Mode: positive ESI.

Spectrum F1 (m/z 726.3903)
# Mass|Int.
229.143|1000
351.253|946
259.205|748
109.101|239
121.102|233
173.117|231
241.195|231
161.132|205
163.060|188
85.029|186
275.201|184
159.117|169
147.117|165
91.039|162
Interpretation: Best ion formula, uncertain: C33H60NO16+. tR 6.6 min.
Annotated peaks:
- 85.029 C4H5O2+
- 91.039 C3H7O3+
- 109.101 C8H13+
- 121.102 C9H13+
- 147.117 C11H15+
- 159.117 C12H15+
- 161.132 C12H17+
- 163.060 C6H11O5+
- 173.117 C9H17O3+
- 229.143 C12H21O4+
- 241.195 C18H25+
- 259.205 C18H27O+
- 275.201 C18H27O2+
- 351.253 C21H35O4+

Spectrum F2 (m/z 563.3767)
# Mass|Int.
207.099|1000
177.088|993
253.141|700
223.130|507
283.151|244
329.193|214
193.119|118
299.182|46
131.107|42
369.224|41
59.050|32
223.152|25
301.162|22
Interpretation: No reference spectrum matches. Formula candidates: C27H56NaO10+ (89% of fragment height). tR 8.5 min.

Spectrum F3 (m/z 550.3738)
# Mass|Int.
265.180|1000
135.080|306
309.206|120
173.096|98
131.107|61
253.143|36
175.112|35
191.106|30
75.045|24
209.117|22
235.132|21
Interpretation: [M+NH4]+ of C31H48O7; best candidate, uncertain: CCCCOCCOCC(O)COc1ccc(C(C)(C)c2ccc(OCC(O)COCCCC)cc2)cc1. tR 8.4 min.
Possible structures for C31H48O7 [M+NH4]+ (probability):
- CCCCOCCOCC(O)COc1ccc(C(C)(C)c2ccc(OCC(O)COCCCC)cc2)cc1: 0.65
- CC(C)COCCOCC(O)COc1ccc(C(C)(C)c2ccc(OCC(O)COCC(C)C)cc2)cc1 (in silico): 0.03
- none of these: 0.32
Annotated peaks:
- 131.107 C7H15O2+
- 135.080 C9H11O+
- 173.096 C12H13O+
- 265.180 C16H25O3+
- 309.206 C18H29O4+

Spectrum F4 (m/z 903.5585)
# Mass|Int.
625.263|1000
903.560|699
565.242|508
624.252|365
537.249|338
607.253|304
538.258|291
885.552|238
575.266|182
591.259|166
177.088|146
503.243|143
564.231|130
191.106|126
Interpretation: Best ion formula, uncertain: C55H75N4O7+. tR 8.3 min.

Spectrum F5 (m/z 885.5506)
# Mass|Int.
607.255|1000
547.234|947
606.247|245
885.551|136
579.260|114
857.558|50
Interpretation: [M+H]+ of C55H72N4O6; a weak lead is Pheophytin-b, C=Cc1c(C)c2cc3nc(c4c5[nH]c(cc6nc(cc1[nH]2)C(C=O)=C6CC)c(C)c5C(=O)C4C(=O)OC)C(CCC(=O)OCC=C(C)CCCC(C)CCCC(C)CCCC(C)C)C3C or something close to it. Class: Tetrapyrroles and derivatives. tR 8.0 min.
Possible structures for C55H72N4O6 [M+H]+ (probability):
- Pheophytin-b, C=Cc1c(C)c2cc3nc(c4c5[nH]c(cc6nc(cc1[nH]2)C(C=O)=C6CC)c(C)c5C(=O)C4C(=O)OC)C(CCC(=O)OCC=C(C)CCCC(C)CCCC(C)CCCC(C)C)C3C: 0.67
- none of these: 0.33
Annotated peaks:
- 547.234 C33H31N4O4+
- 579.260 C34H35N4O5+
- 606.247 C35H34N4O6+•
- 607.255 C35H35N4O6+
- 857.558 C54H73N4O5+ (CO lost)
- 885.551 C55H73N4O6+ precursor

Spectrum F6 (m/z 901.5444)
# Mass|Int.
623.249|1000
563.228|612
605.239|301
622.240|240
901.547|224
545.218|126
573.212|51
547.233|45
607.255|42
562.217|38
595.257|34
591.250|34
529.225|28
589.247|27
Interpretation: Best ion formula, uncertain: C55H73N4O7+. tR 8.4 min.
Possible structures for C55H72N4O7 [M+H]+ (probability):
- C=CC1=C(C)C2=NC1=CC1=NC(=C(CC)C1=CO)C=c1[nH]c3c(c1C)C(=O)C(O)(C(=O)OC)C=3C1=NC(=C2)C(C)C1CCC(=O)OCC=C(C)CCCC(C)CCCC(C)CCCC(C)C: 0.50
- none of these: 0.50
Annotated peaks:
- 545.218 C33H29N4O4+
- 547.233 C33H31N4O4+
- 563.228 C33H31N4O5+
- 573.212 C34H29N4O5+
- 605.239 C35H33N4O6+
- 607.255 C35H35N4O6+
- 622.240 C35H34N4O7+•
- 623.249 C35H35N4O7+
- 901.547 C55H73N4O7+ precursor

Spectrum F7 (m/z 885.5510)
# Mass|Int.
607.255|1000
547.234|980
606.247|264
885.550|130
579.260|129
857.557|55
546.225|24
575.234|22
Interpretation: [M+H]+ of C55H72N4O6; a weak lead is Pheophytin-b, C=Cc1c(C)c2cc3nc(c4c5[nH]c(cc6nc(cc1[nH]2)C(C=O)=C6CC)c(C)c5C(=O)C4C(=O)OC)C(CCC(=O)OCC=C(C)CCCC(C)CCCC(C)CCCC(C)C)C3C or something close to it. tR 8.4 min.
Possible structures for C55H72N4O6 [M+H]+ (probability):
- Pheophytin-b, C=Cc1c(C)c2cc3nc(c4c5[nH]c(cc6nc(cc1[nH]2)C(C=O)=C6CC)c(C)c5C(=O)C4C(=O)OC)C(CCC(=O)OCC=C(C)CCCC(C)CCCC(C)CCCC(C)C)C3C: 0.67
- none of these: 0.33
Annotated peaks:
- 547.234 C33H31N4O4+
- 579.260 C34H35N4O5+
- 606.247 C35H34N4O6+•
- 607.255 C35H35N4O6+
- 857.557 C54H73N4O5+ (CO lost)
- 885.550 C55H73N4O6+ precursor

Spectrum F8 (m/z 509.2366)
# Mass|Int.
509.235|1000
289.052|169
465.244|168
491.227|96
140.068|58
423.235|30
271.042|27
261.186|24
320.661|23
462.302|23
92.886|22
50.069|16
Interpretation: Best ion formula, uncertain: C24H38NaO10+. A better scan would help confirm this. tR 6.1 min.

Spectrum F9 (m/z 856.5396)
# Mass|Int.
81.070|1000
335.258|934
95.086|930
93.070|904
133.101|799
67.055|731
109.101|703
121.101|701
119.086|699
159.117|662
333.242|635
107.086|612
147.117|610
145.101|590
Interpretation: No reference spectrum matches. Formula: undetermined. Fragments with one fitting formula: 159.117 C12H15+, 147.117 C11H15+, 145.101 C11H13+, 133.101 C10H13+, 121.101 C9H13+, 119.086 C9H11+, 109.101 C8H13+, 107.086 C8H11+, 95.086 C7H11+, 93.070 C7H9+, 81.070 C6H9+, 67.055 C5H7+. tR 8.3 min.

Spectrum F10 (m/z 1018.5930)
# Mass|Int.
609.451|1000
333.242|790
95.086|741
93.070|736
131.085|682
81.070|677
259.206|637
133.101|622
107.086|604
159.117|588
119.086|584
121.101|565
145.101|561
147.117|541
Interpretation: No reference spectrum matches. Formula: undetermined. Fragments with one fitting formula: 159.117 C12H15+, 147.117 C11H15+, 145.101 C11H13+, 133.101 C10H13+, 131.085 C10H11+, 121.101 C9H13+, 119.086 C9H11+, 107.086 C8H11+, 95.086 C7H11+, 93.070 C7H9+, 81.070 C6H9+. tR 8.0 min.

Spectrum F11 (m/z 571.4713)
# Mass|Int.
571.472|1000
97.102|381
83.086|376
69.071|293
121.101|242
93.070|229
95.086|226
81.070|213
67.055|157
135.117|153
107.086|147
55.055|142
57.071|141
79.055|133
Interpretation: Best ion formula, uncertain: C37H63O4+. tR 7.7 min.
Annotated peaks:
- 55.055 C4H7+
- 57.071 C4H9+
- 67.055 C5H7+
- 69.071 C5H9+
- 79.055 C6H7+
- 81.070 C6H9+
- 83.086 C6H11+
- 93.070 C7H9+
- 95.086 C7H11+
- 97.102 C7H13+
- 107.086 C8H11+
- 121.101 C9H13+
- 135.117 C10H15+
- 571.472 C37H63O4+ precursor

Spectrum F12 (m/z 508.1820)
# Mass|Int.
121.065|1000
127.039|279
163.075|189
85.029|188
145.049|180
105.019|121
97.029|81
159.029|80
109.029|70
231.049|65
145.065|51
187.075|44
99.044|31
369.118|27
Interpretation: Ion C24H30NO11+, likely [M+NH4]+ of C24H26O11; structure open. tR 6.2 min.
Annotated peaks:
- 85.029 C4H5O2+
- 97.029 C5H5O2+
- 105.019 C3H5O4+
- 109.029 C6H5O2+
- 121.065 C8H9O+
- 127.039 C6H7O3+
- 145.049 C6H9O4+
- 145.065 C10H9O+
- 159.029 C6H7O5+
- 163.075 C10H11O2+
- 187.075 C12H11O2+
- 231.049 C9H11O7+

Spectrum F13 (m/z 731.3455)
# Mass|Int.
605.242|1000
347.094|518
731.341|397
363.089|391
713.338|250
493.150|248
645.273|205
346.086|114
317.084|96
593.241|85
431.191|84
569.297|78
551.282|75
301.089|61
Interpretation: Best ion formula, uncertain: C33H56NaO16+. tR 6.6 min.
Annotated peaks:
- 301.089 C11H18NaO8+
- 317.084 C11H18NaO9+
- 347.094 C12H20NaO10+
- 363.089 C12H20NaO11+
- 431.191 C20H31O10+
- 551.282 C27H44NaO10+
- 569.297 C29H45O11+
- 593.241 C24H42NaO15+
- 605.242 C25H42NaO15+
- 713.338 C33H54NaO15+ (H2O lost)
- 731.341 C33H56NaO16+ precursor

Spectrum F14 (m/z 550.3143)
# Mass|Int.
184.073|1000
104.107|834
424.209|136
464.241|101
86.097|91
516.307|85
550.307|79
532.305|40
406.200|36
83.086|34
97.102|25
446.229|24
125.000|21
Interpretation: A weak lead: LPC 18:3;O2, C26H48NO9P, [M+H]+. tR 6.7 min.
Annotated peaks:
- 86.097 C5H12N+
- 104.107 C5H14NO+
- 184.073 C5H15NO4P+
- 424.209 C18H35NO8P+
- 464.241 C21H39NO8P+ (C5H10O lost)

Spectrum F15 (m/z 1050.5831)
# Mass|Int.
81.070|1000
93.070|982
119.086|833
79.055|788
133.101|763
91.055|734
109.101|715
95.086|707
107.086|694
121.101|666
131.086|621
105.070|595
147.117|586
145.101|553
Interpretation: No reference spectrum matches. Formula: undetermined. Fragments with one fitting formula: 147.117 C11H15+, 145.101 C11H13+, 133.101 C10H13+, 131.086 C10H11+, 121.101 C9H13+, 119.086 C9H11+, 109.101 C8H13+, 107.086 C8H11+, 105.070 C8H9+, 95.086 C7H11+, 93.070 C7H9+, 91.055 C7H7+, 81.070 C6H9+, 79.055 C6H7+. Possible markers: 91.055 (benzyl or tropylium). tR 7.6 min.

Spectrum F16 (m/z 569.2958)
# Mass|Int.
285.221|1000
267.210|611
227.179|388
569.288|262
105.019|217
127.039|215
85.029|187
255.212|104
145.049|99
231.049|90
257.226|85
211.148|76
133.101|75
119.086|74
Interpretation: Ion C29H45O11+, likely [M+H]+ of C29H44O11; structure open. tR 6.0 min.
Annotated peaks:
- 85.029 C4H5O2+
- 105.019 C3H5O4+
- 119.086 C9H11+
- 127.039 C6H7O3+
- 133.101 C10H13+
- 145.049 C6H9O4+
- 211.148 C16H19+
- 227.179 C17H23+
- 231.049 C9H11O7+
- 255.212 C19H27+
- 257.226 C19H29+
- 267.210 C20H27+
- 285.221 C20H29O+

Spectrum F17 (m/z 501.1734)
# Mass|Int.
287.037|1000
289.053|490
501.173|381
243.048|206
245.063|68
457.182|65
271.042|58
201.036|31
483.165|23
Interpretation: Ion C24H30NaO10+, likely [M+Na]+ of C24H30O10; structure open. tR 6.3 min.
Annotated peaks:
- 243.048 C8H12NaO7+
- 245.063 C8H14NaO7+
- 271.042 C9H12NaO8+
- 287.037 C9H12NaO9+
- 289.053 C9H14NaO9+
- 457.182 C23H30NaO8+ (CO2 lost)
- 501.173 C24H30NaO10+ precursor

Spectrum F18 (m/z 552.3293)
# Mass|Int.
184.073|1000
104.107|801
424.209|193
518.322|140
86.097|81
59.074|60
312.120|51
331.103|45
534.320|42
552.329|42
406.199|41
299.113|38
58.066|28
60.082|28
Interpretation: A weak lead: LPC 18:2;O2, C26H50NO9P, [M+H]+. tR 7.1 min.
Annotated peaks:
- 86.097 C5H12N+
- 104.107 C5H14NO+
- 184.073 C5H15NO4P+
- 312.120 C11H23NO7P+
- 406.199 C18H33NO7P+
- 424.209 C18H35NO8P+
- 534.320 C26H49NO8P+ (H2O lost)
- 552.329 C26H51NO9P+ precursor

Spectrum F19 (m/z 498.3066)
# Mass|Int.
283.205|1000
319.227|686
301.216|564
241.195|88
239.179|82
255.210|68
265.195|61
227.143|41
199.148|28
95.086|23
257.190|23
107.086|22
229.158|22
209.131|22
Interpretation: Ion C26H44NO8+, likely [M+NH4]+ of C26H40O8; structure open. tR 5.9 min.
Annotated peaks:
- 227.143 C16H19O+
- 239.179 C18H23+
- 241.195 C18H25+
- 255.210 C19H27+
- 265.195 C20H25+
- 301.216 C20H29O2+
- 319.227 C20H31O3+

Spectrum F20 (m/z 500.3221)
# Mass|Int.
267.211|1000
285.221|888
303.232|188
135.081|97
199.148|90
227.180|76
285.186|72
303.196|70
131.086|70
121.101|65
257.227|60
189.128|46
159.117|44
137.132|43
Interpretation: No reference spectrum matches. Formula: undetermined. Fragments with one fitting formula: 135.081 C9H11O+, 131.086 C10H11+, 121.101 C9H13+. tR 5.6 min.

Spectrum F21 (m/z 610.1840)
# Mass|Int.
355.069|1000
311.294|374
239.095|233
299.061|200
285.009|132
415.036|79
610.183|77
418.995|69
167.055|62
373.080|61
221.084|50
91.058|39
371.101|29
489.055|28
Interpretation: Reads as siloxane background ion. tR 8.3 min.

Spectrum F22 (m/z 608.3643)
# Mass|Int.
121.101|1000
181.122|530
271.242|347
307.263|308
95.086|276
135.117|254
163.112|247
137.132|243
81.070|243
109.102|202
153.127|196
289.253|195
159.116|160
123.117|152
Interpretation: Best ion formula, uncertain: C29H54NO12+. Another ion of the same compound would help confirm this. tR 5.9 min.
Annotated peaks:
- 81.070 C6H9+
- 95.086 C7H11+
- 109.102 C8H13+
- 121.101 C9H13+
- 123.117 C9H15+
- 135.117 C10H15+
- 137.132 C10H17+
- 153.127 C10H17O+
- 159.116 C12H15+
- 163.112 C11H15O+
- 181.122 C11H17O2+
- 271.242 C20H31+
- 289.253 C20H33O+
- 307.263 C20H35O2+

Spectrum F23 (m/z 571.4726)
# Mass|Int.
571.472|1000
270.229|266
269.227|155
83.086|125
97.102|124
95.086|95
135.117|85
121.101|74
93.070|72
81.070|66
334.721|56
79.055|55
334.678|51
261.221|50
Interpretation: Best ion formula, uncertain: C37H63O4+. tR 6.2 min.
Annotated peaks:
- 79.055 C6H7+
- 81.070 C6H9+
- 83.086 C6H11+
- 93.070 C7H9+
- 95.086 C7H11+
- 97.102 C7H13+
- 121.101 C9H13+
- 135.117 C10H15+
- 261.221 C18H29O+
- 269.227 C20H29+
- 571.472 C37H63O4+ precursor

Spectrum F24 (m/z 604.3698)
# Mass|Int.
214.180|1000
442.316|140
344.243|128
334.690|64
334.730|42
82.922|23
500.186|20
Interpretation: Ion C30H54NO11+, likely [M+H]+ of C30H53NO11; structure open. Another ion of the same compound would help confirm this. tR 6.2 min.
Annotated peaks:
- 214.180 C12H24NO2+
- 344.243 C18H34NO5+
- 442.316 C24H44NO6+

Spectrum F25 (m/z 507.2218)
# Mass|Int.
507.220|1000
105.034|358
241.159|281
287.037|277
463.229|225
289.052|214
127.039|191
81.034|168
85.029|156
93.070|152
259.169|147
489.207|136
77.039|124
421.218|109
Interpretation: Ion C24H36NaO10+, likely [M+Na]+ of C24H36O10; structure open. A better scan would help confirm this. tR 6.2 min.
Annotated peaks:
- 77.039 C6H5+
- 81.034 C5H5O+
- 85.029 C4H5O2+
- 93.070 C7H9+
- 105.034 C7H5O+
- 127.039 C6H7O3+
- 241.159 C17H21O+
- 259.169 C17H23O2+
- 287.037 C9H12NaO9+
- 289.052 C9H14NaO9+
- 463.229 C23H36NaO8+ (CO2 lost)
- 507.220 C24H36NaO10+ precursor

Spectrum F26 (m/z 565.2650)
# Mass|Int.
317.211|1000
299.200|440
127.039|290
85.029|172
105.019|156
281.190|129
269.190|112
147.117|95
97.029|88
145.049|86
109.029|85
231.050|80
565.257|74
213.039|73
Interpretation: Ion C29H41O11+, likely [M+H]+ of C29H40O11; structure open. tR 6.3 min.
Annotated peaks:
- 85.029 C4H5O2+
- 97.029 C5H5O2+
- 105.019 C3H5O4+
- 109.029 C6H5O2+
- 127.039 C6H7O3+
- 145.049 C6H9O4+
- 147.117 C11H15+
- 213.039 C9H9O6+
- 231.050 C9H11O7+
- 269.190 C19H25O+
- 281.190 C20H25O+
- 299.200 C20H27O2+
- 317.211 C20H29O3+

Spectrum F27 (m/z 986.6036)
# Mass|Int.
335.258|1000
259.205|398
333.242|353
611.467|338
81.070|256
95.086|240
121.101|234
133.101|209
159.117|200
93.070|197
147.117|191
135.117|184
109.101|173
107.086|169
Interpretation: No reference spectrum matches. Formula: undetermined. Fragments with one fitting formula: 159.117 C12H15+, 147.117 C11H15+, 135.117 C10H15+, 133.101 C10H13+, 121.101 C9H13+, 109.101 C8H13+, 107.086 C8H11+, 95.086 C7H11+, 93.070 C7H9+, 81.070 C6H9+. tR 8.2 min.

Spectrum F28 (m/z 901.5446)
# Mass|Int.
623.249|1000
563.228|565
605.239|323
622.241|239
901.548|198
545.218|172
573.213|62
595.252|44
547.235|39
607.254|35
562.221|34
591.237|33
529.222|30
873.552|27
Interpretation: Best ion formula, uncertain: C55H73N4O7+. tR 8.0 min.
Possible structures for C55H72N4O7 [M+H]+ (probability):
- C=CC1=C(C)C2=NC1=CC1=NC(=C(CC)C1=CO)C=c1[nH]c3c(c1C)C(=O)C(O)(C(=O)OC)C=3C1=NC(=C2)C(C)C1CCC(=O)OCC=C(C)CCCC(C)CCCC(C)CCCC(C)C: 0.50
- none of these: 0.50
Annotated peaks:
- 545.218 C33H29N4O4+
- 563.228 C33H31N4O5+
- 573.213 C34H29N4O5+
- 605.239 C35H33N4O6+
- 622.241 C35H34N4O7+•
- 623.249 C35H35N4O7+
- 901.548 C55H73N4O7+ precursor

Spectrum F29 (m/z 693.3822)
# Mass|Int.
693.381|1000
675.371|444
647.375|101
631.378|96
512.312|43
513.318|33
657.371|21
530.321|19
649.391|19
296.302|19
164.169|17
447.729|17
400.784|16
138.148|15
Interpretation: Ion C35H58NaO12+, likely [M+Na]+ of C35H58O12; structure open. tR 6.1 min.
Annotated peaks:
- 513.318 C29H46NaO6+
- 647.375 C34H56NaO10+ (CH2O2 lost)
- 649.391 C34H58NaO10+ (CO2 lost)
- 675.371 C35H56NaO11+ (H2O lost)
- 693.381 C35H58NaO12+ precursor

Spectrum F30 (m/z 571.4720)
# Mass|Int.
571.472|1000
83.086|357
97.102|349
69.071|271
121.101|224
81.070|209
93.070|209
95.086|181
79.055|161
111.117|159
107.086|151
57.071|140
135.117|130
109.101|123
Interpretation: Best ion formula, uncertain: C37H63O4+. tR 6.6 min.
Annotated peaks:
- 57.071 C4H9+
- 69.071 C5H9+
- 79.055 C6H7+
- 81.070 C6H9+
- 83.086 C6H11+
- 93.070 C7H9+
- 95.086 C7H11+
- 97.102 C7H13+
- 107.086 C8H11+
- 109.101 C8H13+
- 111.117 C8H15+
- 121.101 C9H13+
- 135.117 C10H15+
- 571.472 C37H63O4+ precursor

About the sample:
Organism: Helianthus tuberosus
Mass spectrometer: Orbitrap Fusion
Material: leaf
Setting: botanical garden, adult live plants
Title: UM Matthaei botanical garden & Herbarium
Tags: Plant peptides
MassIVE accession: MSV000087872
